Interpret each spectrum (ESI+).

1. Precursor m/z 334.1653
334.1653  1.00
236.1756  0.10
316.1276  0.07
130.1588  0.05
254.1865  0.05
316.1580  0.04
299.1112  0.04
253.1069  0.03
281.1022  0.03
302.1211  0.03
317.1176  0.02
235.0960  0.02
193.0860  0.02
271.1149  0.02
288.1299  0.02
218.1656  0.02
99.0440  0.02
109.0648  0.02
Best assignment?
Ion formula probably C18H24NO5+. A better scan would help confirm this. Retention time: 3.1 min.

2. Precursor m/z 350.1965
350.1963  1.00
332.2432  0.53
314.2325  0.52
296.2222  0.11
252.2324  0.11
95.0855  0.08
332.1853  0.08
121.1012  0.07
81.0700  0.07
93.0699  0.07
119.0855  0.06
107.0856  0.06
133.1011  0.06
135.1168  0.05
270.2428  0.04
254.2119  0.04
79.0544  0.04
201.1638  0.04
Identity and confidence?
Ion formula probably C19H28NO5+. The call may need more than this one scan. Retention time: 3.1 min.

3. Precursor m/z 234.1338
104.0706  1.00 C4H10NO2+
91.0543  0.14 C7H7+
216.1231  0.14 C10H18NO4+ (loss of H2O)
88.0394  0.14 C3H6NO2+
202.1072  0.12 C9H16NO4+ (loss of CH4O)
184.0970  0.10 C9H14NO3+ (loss of CH6O2)
124.0758  0.07 C7H10NO+
130.0499  0.06 C5H8NO3+
188.0027  0.06
85.0649  0.05 C5H9O+
153.0911  0.05 C9H13O2+ (loss of CH7NO3)
198.1122  0.04 C10H16NO3+ (loss of 2 H2O)
116.0342  0.04 C4H6NO3+
87.0442  0.04 C4H7O2+
103.0754  0.04
216.1024  0.04
171.1020  0.04
95.0492  0.03
Identity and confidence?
Tentatively Methyl pantothenate, COC(=O)CCNC(=O)C(O)C(C)(C)CO or a related isomer (C10H19NO5, [M+H]+). Likely class: Carboxylic acids and derivatives. Retention time: 3.1 min.
Ranked candidates for C10H19NO5 [M+H]+: Methyl pantothenate, COC(=O)CCNC(=O)C(O)C(C)(C)CO (0.16); not listed (0.84)

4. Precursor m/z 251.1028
91.0542  1.00 C7H7+
234.0761  0.42 C12H12NO4+ (loss of NH3)
88.0394  0.40 C3H6NO2+
133.0607  0.38 C4H9N2O3+
87.0554  0.23 C3H7N2O+
251.1053  0.11 precursor
136.0757  0.10 C8H10NO+
233.1283  0.09
206.0811  0.08 C11H12NO3+ (loss of CH3NO)
233.0948  0.06
116.0341  0.05 C4H6NO3+
215.1184  0.05
234.1098  0.03
146.0599  0.03
205.1000  0.02
Which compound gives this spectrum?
Tentatively 4-amino-4-oxo-2-[(2-phenylacetyl)amino]butanoic acid, NC(=O)CC(NC(=O)Cc1ccccc1)C(=O)O (C12H14N2O4, [M+H]+). Likely class: Carboxylic acids and derivatives. Retention time: 3.1 min.
Ranked candidates for C12H14N2O4 [M+H]+: 4-amino-4-oxo-2-[(2-phenylacetyl)amino]butanoic acid, NC(=O)CC(NC(=O)Cc1ccccc1)C(=O)O (0.65); not listed (0.35)

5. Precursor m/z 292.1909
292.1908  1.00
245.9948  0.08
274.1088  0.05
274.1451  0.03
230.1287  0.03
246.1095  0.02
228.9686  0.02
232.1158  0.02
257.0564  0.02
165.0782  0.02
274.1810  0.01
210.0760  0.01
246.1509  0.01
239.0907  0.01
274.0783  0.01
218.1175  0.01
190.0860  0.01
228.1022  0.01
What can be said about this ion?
Mass differences fit H2O to 274.1810. Retention time: 3.2 min.

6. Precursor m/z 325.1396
325.1397  1.00 precursor
307.1277  0.65
308.1136  0.22 C15H18NO6+ (loss of NH3)
279.1322  0.20
236.0690  0.20
307.1662  0.17
289.1134  0.16
275.0662  0.16
293.1147  0.16
261.1165  0.15
250.1076  0.15 C13H16NO4+ (loss of C2H5NO2)
262.1075  0.12 C14H16NO4+ (loss of CH5NO2)
215.1064  0.11 C14H15O2+
124.0758  0.11 C7H10NO+
243.1016  0.10
280.1173  0.10 C14H18NO5+ (loss of CH3NO)
136.0757  0.09 C8H10NO+
265.1175  0.09 C13H17N2O4+ (loss of C2H4O2)
What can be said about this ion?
Ion formula probably C15H21N2O6+. Retention time: 3.3 min.

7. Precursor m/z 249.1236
249.1240  1.00 precursor
231.1132  0.55 C13H15N2O2+ (loss of H2O)
217.0975  0.11 C12H13N2O2+ (loss of CH4O)
203.1188  0.10 C12H15N2O+ (loss of CH2O2)
162.0914  0.06 C10H12NO+ (loss of C3H5NO2)
146.0599  0.06 C9H8NO+
185.1077  0.05 C12H13N2+ (loss of CH2O2 + H2O)
177.1025  0.05 C10H13N2O+ (loss of C3H4O2)
204.1018  0.04 C12H14NO2+ (loss of CH3NO)
231.1475  0.04
160.0758  0.04 C10H10NO+ (loss of C3H7NO2)
231.0758  0.03
232.0966  0.03 C13H14NO3+ (loss of NH3)
188.0934  0.03
221.1301  0.02
161.0955  0.02
159.0919  0.02
205.1350  0.02
Annotation?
Likely formula C13H16N2O3 ([M+H]+, ion C13H17N2O3+). A better scan would help confirm this. Retention time: 3.3 min.

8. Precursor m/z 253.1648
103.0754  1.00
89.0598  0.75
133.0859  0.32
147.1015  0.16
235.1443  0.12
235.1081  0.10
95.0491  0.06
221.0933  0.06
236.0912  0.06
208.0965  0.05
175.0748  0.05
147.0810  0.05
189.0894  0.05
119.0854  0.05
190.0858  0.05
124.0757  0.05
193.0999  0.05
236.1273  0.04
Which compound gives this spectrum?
Candidate ion formulas, none certain: C11H25O6+ (53% of fragment height). The first would be C11H24O6 as [M+H]+. Assuming C11H25O6+: peaks explained: 147.1015 C7H15O3+, 133.0859 C6H13O3+, 119.0854 C9H11+, 103.0754 C5H11O2+, 95.0491 C6H7O+, 89.0598 C4H9O2+. Retention time: 3.3 min.

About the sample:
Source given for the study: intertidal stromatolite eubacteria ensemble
Mass spectrometer: Q Exactive
Study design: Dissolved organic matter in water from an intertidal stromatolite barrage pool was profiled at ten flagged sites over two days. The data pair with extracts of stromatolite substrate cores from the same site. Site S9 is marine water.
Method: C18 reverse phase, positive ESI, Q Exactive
Material: pool water (dissolved organic matter)
Site: S9
Setting: marine water
Title: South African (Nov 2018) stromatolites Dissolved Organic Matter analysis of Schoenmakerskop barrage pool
